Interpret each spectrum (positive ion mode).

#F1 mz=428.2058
428.208 120 C17H35NO9P+ precursor
410.186 20
395.122 20
379.232 23
362.158 23
339.102 38
333.068 26
329.200 23
315.130 31
314.134 21
302.105 21
246.129 35
245.142 92
231.076 24
192.102 22
189.108 27
186.056 25
185.080 74
185.060 65 C12H9O2+
184.074 999 C5H15NO4P+
180.035 33
177.087 23
125.101 41
125.002 148 C2H6O4P+
110.063 23
105.114 32
104.106 175 C5H14NO+
97.104 21
Interpretation: A weak lead: LPC 9:1;O2, C17H34NO9P, [M+H]+. (p = 0.50). Observed at 2.9 min.

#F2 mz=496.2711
460.253 295 C26H38NO4S+
335.237 707 C24H31O+
317.225 374 C24H29+
261.163 215 C20H21+
253.147 207 C11H25O4S+
239.186 169 C15H27S+
235.151 279 C15H23S+
227.146 314
225.169 361 C14H25S+
225.127 153 C16H17O+
223.151 230 C14H23S+
213.170 172 C13H25S+
211.150 475
210.133 169
209.131 523
208.061 581 C10H10NO4+
199.142 171
197.133 687 C15H17+
195.119 195
185.137 449 C11H21S+
185.098 162
184.121 151
184.078 158 C9H14NOS+
183.116 389 C14H15+
171.114 234
169.101 292 C13H13+
159.117 372 C12H15+
157.102 563 C12H13+
155.093 201
147.124 169
145.100 285
143.086 213 C11H11+
142.077 169
126.025 999
121.102 230 C9H13+
95.085 159 C7H11+
Interpretation: Composition C26H42NO6S+; not identified further. Likely class: Steroids and steroid derivatives. (p = 0.98). Observed at 3.4 min.
Chance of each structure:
- 7-oxo-taurodeoxycholate, CC(CCC(=O)NCCS(=O)(=O)O)C1CCC2C3C(=O)CC4CC(O)CCC4(C)C3CC(O)C12C as [M+H-H2O]+ 6%
- CC(CCC(=O)NCCS(=O)(=O)O)C1CCC2C3=CCC4CC(O)CCC4(C)C3=CC(O)C21C as [M+H]+ (in silico) 4%
- other 90%

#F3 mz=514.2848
478.250 146
461.257 142 C23H41O7S+
460.245 310
353.254 211
335.236 999 C24H31O+
333.224 151
318.214 111
317.229 264
317.197 138 C16H29O6+
291.204 121
267.168 168
261.169 109
253.191 115
253.162 199 C15H25OS+
249.166 140
237.164 146 C18H21+
237.133 103
235.146 202
227.141 460
225.163 245 C17H21+
213.134 126
211.150 313 C16H19+
209.135 396
208.064 468 C7H14NO4S+
199.150 194
197.137 232 C12H21S+
185.132 241 C14H17+
185.109 107
183.118 120 C14H15+
171.122 231 C10H19S+
169.105 115 C10H17S+
163.117 122 C8H19OS+
159.119 225 C12H15+
157.104 349 C9H17S+
145.099 149
126.021 614 C2H8NO3S+
Interpretation: Composition C26H44NO7S+; not identified further. Likely class: Steroids and steroid derivatives. (p = 0.96). Observed at 3.5 min.
Chance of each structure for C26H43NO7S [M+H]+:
- 7-oxo-taurodeoxycholate, CC(CCC(=O)NCCS(=O)(=O)O)C1CCC2C3C(=O)CC4CC(O)CCC4(C)C3CC(O)C12C 20%
- other 80%

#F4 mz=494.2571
478.264 305
462.264 737
460.249 122
353.246 119 C24H33O2+
337.254 562
335.238 395
333.217 169
307.241 157 C23H31+
295.242 119 C22H31+
253.196 173 C19H25+
243.173 143 C17H23O+
241.191 123
239.179 140 C18H23+
235.148 139 C18H19+
229.158 139 C16H21O+
227.180 238 C17H23+
227.146 129
223.152 260 C14H23S+
213.166 450
211.148 159 C16H19+
209.134 301 C16H17+
208.065 999 C7H14NO4S+
199.148 479 C15H19+
197.132 163 C15H17+
187.116 145 C10H19OS+
185.134 225 C14H17+
183.117 195 C14H15+
173.135 136 C13H17+
171.119 136 C10H19S+
159.121 215 C9H19S+
157.100 277 C12H13+
147.115 133
145.103 235 C11H13+
126.023 789 C2H8NO3S+
119.085 153 C9H11+
107.087 143 C8H11+
Interpretation: Best ion formula, uncertain: C26H40NO6S+. Likely class: Steroids and steroid derivatives. This scan alone may not settle the call. (p = 0.87). Observed at 3.7 min.

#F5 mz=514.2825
478.259 274
462.266 377
461.253 194
460.252 715 C26H38NO4S+
353.248 243 C24H33O2+
337.252 366 C24H33O+
336.242 215
335.238 785
317.225 256 C24H29+
293.223 178
253.193 259 C19H25+
253.160 195 C18H21O+
248.095 132
241.159 154 C17H21O+
237.165 126 C18H21+
229.158 138 C16H21O+
227.181 149
227.144 522 C16H19O+
225.164 265 C17H21+
223.146 152
213.164 371 C16H21+
211.150 373 C16H19+
209.133 241 C16H17+
208.065 936 C7H14NO4S+
201.161 142
199.148 310 C15H19+
197.133 273 C15H17+
185.134 178 C14H17+
183.117 185 C14H15+
159.118 301 C12H15+
157.103 197 C12H13+
147.118 237 C11H15+
145.104 158 C8H17S+
143.087 150 C11H11+
126.024 999 C2H8NO3S+
105.072 178 C5H13S+
Interpretation: Ion C26H44NO7S+, likely [M+H]+ of C26H43NO7S; structure open. Likely class: Steroids and steroid derivatives. (p = 0.89). Observed at 3.8 min.
Chance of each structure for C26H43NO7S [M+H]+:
- 7-oxo-taurodeoxycholate, CC(CCC(=O)NCCS(=O)(=O)O)C1CCC2C3C(=O)CC4CC(O)CCC4(C)C3CC(O)C12C 54%
- other 46%

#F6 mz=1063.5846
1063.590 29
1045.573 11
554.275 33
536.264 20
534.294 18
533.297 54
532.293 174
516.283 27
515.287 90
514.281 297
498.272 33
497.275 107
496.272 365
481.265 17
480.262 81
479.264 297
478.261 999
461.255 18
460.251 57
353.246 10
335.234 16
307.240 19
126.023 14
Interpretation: Ion C52H91N2O16S2+, likely [2M+H]+ of C26H45NO8S; structure open. Likely class: Steroids and steroid derivatives. Another ion of the same compound would help confirm this. (p = 0.89). Observed at 3.9 min.

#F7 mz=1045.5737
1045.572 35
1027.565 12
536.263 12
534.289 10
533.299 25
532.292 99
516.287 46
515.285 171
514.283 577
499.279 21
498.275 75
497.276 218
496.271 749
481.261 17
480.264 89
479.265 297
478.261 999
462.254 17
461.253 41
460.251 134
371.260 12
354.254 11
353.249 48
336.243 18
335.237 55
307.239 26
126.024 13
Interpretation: Best ion formula, uncertain: C52H89N2O15S2+. Another ion of the same compound would help confirm this. (p = 0.62). Observed at 3.9 min.

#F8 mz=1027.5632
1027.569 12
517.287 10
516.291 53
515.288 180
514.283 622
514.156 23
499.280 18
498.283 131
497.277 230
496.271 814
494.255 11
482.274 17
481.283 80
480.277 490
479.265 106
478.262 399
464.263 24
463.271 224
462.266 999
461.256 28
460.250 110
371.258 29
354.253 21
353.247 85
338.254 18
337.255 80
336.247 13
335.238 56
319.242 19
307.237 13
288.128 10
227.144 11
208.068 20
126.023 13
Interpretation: Best ion formula, uncertain: C52H87N2O14S2+. This scan alone may not settle the call. (p = 0.76). Observed at 4.0 min.

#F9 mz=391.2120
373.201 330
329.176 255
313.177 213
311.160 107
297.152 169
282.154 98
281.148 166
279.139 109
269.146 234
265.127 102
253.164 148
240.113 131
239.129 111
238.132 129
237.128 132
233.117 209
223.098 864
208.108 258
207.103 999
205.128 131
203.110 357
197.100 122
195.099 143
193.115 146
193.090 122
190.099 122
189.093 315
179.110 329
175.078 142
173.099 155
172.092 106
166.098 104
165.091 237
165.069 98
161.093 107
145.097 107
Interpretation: Not annotated. Observed at 4.2 min.

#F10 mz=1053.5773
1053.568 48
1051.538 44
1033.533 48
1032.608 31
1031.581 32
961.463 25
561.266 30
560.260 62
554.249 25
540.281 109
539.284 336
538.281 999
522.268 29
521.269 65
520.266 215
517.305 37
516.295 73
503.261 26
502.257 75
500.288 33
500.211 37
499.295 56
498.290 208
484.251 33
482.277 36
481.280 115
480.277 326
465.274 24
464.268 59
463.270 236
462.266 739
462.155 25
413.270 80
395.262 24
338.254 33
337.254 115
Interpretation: Composition C52H90N2NaO14S2+; not identified further. Observed at 4.2 min.

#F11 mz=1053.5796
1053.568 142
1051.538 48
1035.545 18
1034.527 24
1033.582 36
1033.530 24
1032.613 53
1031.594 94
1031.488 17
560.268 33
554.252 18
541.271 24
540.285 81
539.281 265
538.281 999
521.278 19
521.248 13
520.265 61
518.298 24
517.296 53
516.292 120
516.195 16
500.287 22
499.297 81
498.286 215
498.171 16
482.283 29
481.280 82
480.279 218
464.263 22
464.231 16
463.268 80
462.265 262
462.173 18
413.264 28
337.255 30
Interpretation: Composition C52H90N2NaO14S2+; not identified further. Much of the strong signal is not assigned to this ion. Observed at 4.3 min.

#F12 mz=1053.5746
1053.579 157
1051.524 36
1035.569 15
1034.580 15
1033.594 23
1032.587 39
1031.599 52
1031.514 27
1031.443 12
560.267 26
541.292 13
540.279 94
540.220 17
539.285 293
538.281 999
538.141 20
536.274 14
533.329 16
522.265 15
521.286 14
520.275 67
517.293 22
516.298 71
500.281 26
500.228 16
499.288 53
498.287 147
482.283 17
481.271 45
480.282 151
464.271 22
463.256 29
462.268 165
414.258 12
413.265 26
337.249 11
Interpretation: Composition C52H90N2NaO14S2+; not identified further. Much of the strong signal is not assigned to this ion. Observed at 4.3 min.

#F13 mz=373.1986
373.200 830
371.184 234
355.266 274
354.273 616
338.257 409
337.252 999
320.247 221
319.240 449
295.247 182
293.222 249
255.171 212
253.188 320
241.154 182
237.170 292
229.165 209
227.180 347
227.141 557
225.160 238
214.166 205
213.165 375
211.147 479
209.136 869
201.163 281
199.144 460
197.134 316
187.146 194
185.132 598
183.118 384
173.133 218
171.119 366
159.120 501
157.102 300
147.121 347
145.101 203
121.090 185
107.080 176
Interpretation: Mass differences fit C6H10O4 to 227.141, C6H10O5 to 211.147. Observed at 4.5 min.

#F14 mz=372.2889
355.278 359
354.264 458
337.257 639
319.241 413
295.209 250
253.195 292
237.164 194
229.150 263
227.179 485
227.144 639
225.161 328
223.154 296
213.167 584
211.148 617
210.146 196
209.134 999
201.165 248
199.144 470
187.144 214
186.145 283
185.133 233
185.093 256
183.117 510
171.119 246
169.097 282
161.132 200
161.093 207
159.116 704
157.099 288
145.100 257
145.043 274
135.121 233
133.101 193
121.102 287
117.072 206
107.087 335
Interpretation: Composition C24H38NO2+; not identified further. This scan alone may not settle the call. Observed at 4.6 min.

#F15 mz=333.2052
333.208 229 C20H29O4+ precursor
331.177 264
315.194 659 C20H27O3+
287.204 477
285.179 207
269.189 398 C19H25O+
267.140 167 C18H19O2+
253.192 221
251.180 542 C19H23+
243.211 170 C18H27+
239.140 230
231.143 146
227.181 159 C17H23+
219.141 158
217.125 165 C14H17O2+
213.132 200
204.108 283
203.108 999 C13H15O2+
199.114 195 C14H15O+
197.137 307
195.119 321
189.130 270
187.113 188 C13H15O+
185.133 214 C14H17+
183.118 177 C14H15+
175.116 226
171.082 167 C12H11O+
161.133 146 C12H17+
161.096 287 C11H13O+
159.120 276
157.100 369 C12H13+
147.082 276 C10H11O+
145.098 157
133.106 229
121.104 189
109.101 253 C8H13+
Interpretation: Ion C20H29O4+, likely [M+H]+ of C20H28O4; structure open. (p = 0.77). Observed at 4.7 min.

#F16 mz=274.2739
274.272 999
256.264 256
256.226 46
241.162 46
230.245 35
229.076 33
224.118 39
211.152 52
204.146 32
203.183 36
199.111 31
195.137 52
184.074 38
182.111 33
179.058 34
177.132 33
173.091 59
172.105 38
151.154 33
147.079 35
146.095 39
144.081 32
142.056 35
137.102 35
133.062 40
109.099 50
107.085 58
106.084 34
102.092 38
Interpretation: Formula candidates: C16H36NO2+ 0.51. If right, neutral C16H35NO2, [M+H]+. If C16H36NO2+: fragments: 256.264 C16H34NO+, 107.085 C8H11+, 102.092 C5H12NO+. Mass differences fit H2O to 256.264. Observed at 4.8 min.

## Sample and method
Source given for the study: animalia
Instrument: maXis
Preparation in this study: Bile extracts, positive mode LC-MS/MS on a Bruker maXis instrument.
Material: bile
Method: positive mode LC-MS/MS, maXis
Dataset: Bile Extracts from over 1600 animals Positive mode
